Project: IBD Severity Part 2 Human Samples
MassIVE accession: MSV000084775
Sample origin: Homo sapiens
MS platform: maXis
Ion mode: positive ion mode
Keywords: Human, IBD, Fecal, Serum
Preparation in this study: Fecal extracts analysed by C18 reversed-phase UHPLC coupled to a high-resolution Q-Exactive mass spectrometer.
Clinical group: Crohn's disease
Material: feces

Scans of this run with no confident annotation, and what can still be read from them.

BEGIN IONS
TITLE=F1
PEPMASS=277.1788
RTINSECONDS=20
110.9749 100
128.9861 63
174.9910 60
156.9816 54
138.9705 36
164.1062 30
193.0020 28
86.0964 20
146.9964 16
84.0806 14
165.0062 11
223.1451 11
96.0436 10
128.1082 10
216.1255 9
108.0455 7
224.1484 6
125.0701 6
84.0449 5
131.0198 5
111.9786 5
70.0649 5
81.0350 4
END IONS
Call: Precursor loses 3 H2O to 223.1451. Low-mass fragments fit 86.0964 C5H12N+, 84.0806 C5H10N+, 84.0449 C4H6NO+. Commonly read as 86.0964 (leucine or isoleucine immonium), though other structures fit.

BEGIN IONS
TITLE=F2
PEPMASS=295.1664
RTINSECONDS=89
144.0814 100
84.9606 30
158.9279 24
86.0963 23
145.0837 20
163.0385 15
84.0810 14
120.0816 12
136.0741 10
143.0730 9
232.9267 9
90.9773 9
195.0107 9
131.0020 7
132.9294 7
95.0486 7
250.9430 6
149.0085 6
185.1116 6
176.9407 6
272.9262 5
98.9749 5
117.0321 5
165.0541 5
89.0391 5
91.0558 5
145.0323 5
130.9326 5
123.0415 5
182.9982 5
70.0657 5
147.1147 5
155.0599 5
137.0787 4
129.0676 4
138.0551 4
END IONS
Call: Low-mass fragments fit 144.0814 C10H10N+, 120.0816 C8H10N+, 89.0391 C7H5+, 86.0963 C5H12N+, 84.0810 C5H10N+. Commonly read as 86.0963 (leucine or isoleucine immonium), though other structures fit.

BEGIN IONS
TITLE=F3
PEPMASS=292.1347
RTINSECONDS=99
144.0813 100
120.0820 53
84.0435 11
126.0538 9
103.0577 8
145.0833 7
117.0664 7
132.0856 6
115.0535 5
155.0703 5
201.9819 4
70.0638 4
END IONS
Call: Low-mass fragments fit 144.0813 C10H10N+, 117.0664 C4H9N2O2+.

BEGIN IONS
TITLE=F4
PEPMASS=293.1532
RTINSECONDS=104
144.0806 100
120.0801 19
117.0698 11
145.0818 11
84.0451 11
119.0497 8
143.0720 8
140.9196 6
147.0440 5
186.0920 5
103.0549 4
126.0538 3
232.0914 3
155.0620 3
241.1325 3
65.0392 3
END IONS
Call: Low-mass fragments fit 144.0806 C10H10N+, 117.0698 C9H9+, 84.0451 C4H6NO+. Candidate ion formulas, none certain: C15H21N2O4+ (score 0.14, explains 58%).

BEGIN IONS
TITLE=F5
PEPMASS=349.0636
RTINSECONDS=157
289.0388 100 C12H9N4O3S+ (loss of C2H4O2)
169.0179 54 C5H5N4OS+
256.0591 45 C12H8N4O3+•
168.0099 18
290.0407 13
164.0474 11 C9H8O3+•
331.0492 9 C14H11N4O4S+ (loss of H2O)
303.0646 7
135.0453 7 C8H7O2+
291.0389 6
227.0554 6
148.0773 6
120.0805 5 C8H10N+
257.0627 5
219.0157 5
166.0561 5
229.9236 5
218.1097 5
212.1024 4
107.0463 4 C2H7N2O3+
275.0161 4
95.0481 4
165.0562 4
279.0269 4
144.0814 4 C10H10N+
163.0404 4
164.1076 4
86.0973 4
274.0263 4
277.0433 4
170.0210 4
137.0461 4
222.9065 3
110.0723 3
234.0997 3
171.0634 3
END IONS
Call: Likely formula C14H12N4O5S ([M+H]+, ion C14H13N4O5S+). Estimated probability 0.79.

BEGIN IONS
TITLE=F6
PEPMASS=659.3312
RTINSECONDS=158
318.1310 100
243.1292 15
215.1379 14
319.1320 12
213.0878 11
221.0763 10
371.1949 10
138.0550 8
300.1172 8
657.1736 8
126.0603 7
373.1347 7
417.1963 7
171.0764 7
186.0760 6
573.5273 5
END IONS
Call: Low-mass fragments fit 171.0764 C7H11N2O3+, 138.0550 C7H8NO2+.

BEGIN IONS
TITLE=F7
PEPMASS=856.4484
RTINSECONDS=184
643.3323 100
397.2084 48
644.3309 45
856.4401 45 C37H62N9O14+ (precursor)
284.1252 17
496.2777 16
610.3173 11
369.2183 10 C22H29N2O3+
710.3948 10 C29H56N7O13+
398.2132 8
593.2881 7
497.2300 7
611.3271 6
622.0190 6
612.3403 6
311.1782 5 C8H23N8O5+
709.3856 5 C31H57N4O14+
692.3632 5
583.3259 5
204.0840 4
393.1688 4
158.9700 4
285.1300 4
646.3347 4
398.3094 4
838.4531 4
214.1180 4
625.3220 4
506.2724 4
213.1655 3
END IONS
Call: Likely formula C37H61N9O14 ([M+H]+, ion C37H62N9O14+). Estimated probability 0.81.
Candidates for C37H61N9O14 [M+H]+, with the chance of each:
  CCC(C)C(NC(=O)C(CCC(=O)O)NC(=O)CNC(=O)C1CCCN1C(=O)C(NC(=O)C(N)CC(N)=O)C(C)C)C(=O)NC(C(=O)NC(CCC(=O)O)C(=O)O)C(C)C (in silico): 0.07
  CC(C)CC(NC(=O)C(CCC(=O)O)NC(=O)CNC(=O)C1CCCN1C(=O)C(NC(=O)C(N)CC(N)=O)C(C)C)C(=O)NC(C(=O)NC(CCC(=O)O)C(=O)O)C(C)C (in silico): 0.04
  none of these: 0.89

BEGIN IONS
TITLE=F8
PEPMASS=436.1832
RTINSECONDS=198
181.0558 100 C9H11NOS+•
165.0553 73 C9H9O3+
362.1073 69 C18H20NO5S+ (loss of C4H10O)
147.0676 63 C9H9NO+•
180.0481 60 C9H10NOS+
152.0530 42 C8H10NS+
302.0855 35 C16H16NO3S+
149.0848 26 C9H11NO+•
146.0592 24
150.0912 24 C9H12NO+
148.0738 23
178.0316 21 C9H8NOS+
139.0207 17 C7H7OS+
182.0587 16
344.0989 15
363.1121 15
195.0113 11 C9H7O3S+
259.0420 8 C14H11O3S+
118.0657 7 C8H8N+
303.0889 7
135.0266 6 C8H7S+
150.0392 6 C4H8NO5+
183.0519 5
123.0475 5 C4H11O2S+
153.0537 5
364.0993 5
304.0889 4
70.9953 4
151.0186 4
166.0573 4
171.0110 4
173.1327 3
180.9848 3
418.1629 3
129.1006 3
246.0317 3
END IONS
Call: Ion formula probably C22H30NO6S+. Estimated probability 0.68.
